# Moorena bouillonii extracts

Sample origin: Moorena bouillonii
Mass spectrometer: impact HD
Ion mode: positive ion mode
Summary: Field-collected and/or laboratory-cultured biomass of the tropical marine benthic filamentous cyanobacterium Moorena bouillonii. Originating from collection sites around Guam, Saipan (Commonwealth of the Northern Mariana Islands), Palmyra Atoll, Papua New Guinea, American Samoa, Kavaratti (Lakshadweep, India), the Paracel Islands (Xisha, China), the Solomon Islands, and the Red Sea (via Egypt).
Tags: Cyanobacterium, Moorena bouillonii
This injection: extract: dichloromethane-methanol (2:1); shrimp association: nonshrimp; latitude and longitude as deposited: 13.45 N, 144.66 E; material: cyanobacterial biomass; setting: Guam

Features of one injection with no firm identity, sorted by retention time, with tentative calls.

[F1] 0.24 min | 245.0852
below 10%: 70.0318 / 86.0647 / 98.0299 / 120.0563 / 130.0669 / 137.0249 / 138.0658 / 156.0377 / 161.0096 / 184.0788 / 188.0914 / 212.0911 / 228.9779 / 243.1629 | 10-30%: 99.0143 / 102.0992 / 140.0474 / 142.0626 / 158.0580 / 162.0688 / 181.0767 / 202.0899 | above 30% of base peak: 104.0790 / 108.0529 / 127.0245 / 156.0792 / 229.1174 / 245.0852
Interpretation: Unassigned.

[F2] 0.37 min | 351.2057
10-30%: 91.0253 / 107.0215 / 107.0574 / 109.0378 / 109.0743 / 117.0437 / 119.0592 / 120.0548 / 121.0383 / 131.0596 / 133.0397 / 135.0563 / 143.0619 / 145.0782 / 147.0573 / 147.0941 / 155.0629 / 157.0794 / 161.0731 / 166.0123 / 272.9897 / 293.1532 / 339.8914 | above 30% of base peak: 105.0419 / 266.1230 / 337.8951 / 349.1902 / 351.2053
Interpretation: Unassigned.

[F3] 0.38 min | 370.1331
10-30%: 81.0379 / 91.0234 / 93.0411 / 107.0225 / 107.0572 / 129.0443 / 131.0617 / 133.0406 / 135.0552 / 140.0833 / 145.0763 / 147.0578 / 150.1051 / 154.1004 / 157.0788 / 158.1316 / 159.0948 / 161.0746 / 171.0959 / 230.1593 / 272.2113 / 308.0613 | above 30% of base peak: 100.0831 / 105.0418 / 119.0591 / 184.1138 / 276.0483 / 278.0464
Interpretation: Low-mass fragments fit 145.0763 C9H9N2+, 129.0443 C8H5N2+.

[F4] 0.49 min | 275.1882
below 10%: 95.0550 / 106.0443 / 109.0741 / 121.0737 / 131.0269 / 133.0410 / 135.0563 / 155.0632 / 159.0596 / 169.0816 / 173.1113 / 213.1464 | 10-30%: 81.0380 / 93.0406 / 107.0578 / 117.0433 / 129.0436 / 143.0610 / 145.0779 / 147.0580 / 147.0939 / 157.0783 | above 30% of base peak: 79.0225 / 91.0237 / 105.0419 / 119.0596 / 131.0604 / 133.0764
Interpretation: Low-mass fragments fit 143.0610 C9H7N2+, 133.0764 C8H9N2+, 131.0604 C8H7N2+.

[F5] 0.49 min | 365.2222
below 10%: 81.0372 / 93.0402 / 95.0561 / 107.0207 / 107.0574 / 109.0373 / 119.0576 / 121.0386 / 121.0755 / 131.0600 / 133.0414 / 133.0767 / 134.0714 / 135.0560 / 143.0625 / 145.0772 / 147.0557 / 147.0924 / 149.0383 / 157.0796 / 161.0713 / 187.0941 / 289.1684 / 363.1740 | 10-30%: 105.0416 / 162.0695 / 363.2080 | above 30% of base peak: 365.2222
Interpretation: Low-mass fragments fit 134.0714 C7H8N3+, 131.0600 C8H7N2+, 121.0755 C7H9N2+.

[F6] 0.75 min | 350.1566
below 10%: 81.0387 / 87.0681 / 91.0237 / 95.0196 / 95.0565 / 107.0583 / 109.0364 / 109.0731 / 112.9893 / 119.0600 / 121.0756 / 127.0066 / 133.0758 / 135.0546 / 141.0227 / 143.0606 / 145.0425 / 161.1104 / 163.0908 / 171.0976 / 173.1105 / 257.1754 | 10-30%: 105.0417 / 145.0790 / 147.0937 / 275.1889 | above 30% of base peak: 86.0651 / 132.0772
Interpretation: Low-mass fragments fit 143.0606 C9H7N2+, 133.0758 C8H9N2+, 119.0600 C7H7N2+.

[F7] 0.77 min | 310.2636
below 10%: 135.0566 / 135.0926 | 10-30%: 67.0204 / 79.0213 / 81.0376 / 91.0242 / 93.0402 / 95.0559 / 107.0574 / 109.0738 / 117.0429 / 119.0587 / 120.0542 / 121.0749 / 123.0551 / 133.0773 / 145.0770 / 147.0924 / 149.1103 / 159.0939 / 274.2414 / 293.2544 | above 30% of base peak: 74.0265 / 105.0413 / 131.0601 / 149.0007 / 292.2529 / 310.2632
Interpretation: Neutral losses: H2O to 292.2529, 2 H2O to 274.2414.

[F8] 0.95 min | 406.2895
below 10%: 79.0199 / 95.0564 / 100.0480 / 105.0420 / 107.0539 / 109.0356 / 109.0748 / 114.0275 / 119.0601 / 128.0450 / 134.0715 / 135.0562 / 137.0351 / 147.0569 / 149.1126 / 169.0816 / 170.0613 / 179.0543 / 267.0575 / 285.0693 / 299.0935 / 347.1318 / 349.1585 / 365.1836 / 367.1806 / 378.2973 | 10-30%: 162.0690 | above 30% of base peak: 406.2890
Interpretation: Low-mass fragments fit 134.0715 C7H8N3+, 119.0601 C7H7N2+.

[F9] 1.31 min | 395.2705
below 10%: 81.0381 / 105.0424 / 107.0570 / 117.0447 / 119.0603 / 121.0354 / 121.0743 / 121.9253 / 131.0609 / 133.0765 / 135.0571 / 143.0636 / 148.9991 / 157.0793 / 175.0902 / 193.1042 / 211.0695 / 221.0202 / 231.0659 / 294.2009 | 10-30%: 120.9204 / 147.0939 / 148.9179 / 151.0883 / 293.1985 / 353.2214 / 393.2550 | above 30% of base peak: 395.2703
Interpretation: Low-mass fragments fit 133.0765 C8H9N2+, 131.0609 C8H7N2+, 119.0603 C7H7N2+, 117.0447 C7H5N2+.

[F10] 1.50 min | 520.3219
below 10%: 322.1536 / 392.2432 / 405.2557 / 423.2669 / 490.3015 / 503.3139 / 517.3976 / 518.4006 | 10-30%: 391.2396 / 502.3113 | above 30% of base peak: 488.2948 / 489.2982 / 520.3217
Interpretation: Neutral losses: H2O to 502.3113, CH4O to 488.2948.

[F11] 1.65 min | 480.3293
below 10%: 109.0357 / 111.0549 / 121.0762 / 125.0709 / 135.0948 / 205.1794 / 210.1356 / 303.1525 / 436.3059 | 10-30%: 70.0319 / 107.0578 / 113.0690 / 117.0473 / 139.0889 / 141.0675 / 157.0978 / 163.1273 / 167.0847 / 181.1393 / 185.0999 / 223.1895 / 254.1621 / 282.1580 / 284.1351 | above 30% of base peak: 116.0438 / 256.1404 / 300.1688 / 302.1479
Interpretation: Low-mass fragments fit 157.0978 C7H13N2O2+, 125.0709 C6H9N2O+, 121.0762 C7H9N2+, 111.0549 C5H7N2O+.

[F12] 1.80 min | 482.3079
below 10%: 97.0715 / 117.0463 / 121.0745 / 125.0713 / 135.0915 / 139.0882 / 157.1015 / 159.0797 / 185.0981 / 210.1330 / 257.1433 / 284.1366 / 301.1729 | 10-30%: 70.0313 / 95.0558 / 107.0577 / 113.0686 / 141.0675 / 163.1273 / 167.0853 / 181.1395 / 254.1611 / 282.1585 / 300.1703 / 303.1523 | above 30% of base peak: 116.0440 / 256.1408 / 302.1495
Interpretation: Low-mass fragments fit 157.1015 C12H13+, 125.0713 C6H9N2O+.

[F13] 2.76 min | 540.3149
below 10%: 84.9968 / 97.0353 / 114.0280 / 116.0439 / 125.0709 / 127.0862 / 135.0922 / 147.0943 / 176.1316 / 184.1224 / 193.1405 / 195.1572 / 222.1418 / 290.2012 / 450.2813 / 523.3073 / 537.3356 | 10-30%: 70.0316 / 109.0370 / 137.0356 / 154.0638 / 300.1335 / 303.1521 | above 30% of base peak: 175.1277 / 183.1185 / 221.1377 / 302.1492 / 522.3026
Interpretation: Neutral losses: H2O to 522.3026. Low-mass fragments fit 125.0709 C6H9N2O+.

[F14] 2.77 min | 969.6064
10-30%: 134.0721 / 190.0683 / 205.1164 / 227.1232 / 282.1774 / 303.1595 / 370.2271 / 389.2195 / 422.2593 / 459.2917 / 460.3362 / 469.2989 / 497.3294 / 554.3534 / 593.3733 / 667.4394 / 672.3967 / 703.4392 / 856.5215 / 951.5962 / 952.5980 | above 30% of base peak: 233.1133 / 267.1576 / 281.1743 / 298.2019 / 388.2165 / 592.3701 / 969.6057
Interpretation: Neutral losses: H2O to 951.5962.

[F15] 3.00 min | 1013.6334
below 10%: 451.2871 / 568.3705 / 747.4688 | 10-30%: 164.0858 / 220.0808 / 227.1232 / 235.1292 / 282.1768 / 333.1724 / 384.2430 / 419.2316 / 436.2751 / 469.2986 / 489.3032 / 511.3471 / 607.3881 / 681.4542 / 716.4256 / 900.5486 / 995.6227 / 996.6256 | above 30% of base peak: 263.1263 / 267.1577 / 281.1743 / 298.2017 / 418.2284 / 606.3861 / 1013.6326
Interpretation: Neutral losses: H2O to 995.6227.

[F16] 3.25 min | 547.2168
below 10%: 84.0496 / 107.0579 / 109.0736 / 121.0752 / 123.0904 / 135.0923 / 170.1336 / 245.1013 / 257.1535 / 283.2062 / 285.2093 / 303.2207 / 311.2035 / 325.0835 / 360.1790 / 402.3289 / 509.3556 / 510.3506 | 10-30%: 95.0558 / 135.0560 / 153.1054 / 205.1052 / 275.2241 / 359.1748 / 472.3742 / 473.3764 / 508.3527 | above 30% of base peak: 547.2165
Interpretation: Low-mass fragments fit 135.0923 C8H11N2+.

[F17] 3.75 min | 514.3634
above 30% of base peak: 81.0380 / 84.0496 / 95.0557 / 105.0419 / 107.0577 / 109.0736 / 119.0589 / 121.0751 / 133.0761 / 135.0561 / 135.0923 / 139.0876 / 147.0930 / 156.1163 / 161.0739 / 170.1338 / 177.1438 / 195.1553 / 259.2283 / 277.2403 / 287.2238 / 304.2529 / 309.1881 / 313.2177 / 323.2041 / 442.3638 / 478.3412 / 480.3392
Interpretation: Neutral losses: 2 H2O to 478.3412. Low-mass fragments fit 133.0761 C8H9N2+.

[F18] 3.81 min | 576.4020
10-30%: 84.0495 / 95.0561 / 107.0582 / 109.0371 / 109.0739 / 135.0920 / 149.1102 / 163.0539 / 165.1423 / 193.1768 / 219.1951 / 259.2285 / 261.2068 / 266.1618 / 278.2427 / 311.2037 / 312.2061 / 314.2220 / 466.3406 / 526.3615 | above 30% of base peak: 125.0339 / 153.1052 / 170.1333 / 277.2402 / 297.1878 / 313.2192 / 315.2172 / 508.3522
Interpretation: Low-mass fragments fit 135.0920 C8H11N2+.

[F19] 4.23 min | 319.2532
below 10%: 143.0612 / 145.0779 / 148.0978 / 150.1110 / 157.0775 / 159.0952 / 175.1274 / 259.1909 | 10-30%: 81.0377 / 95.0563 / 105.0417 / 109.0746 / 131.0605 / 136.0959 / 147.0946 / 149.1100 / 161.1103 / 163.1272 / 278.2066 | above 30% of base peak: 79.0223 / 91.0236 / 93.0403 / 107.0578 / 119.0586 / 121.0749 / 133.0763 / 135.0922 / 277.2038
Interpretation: Not annotated.
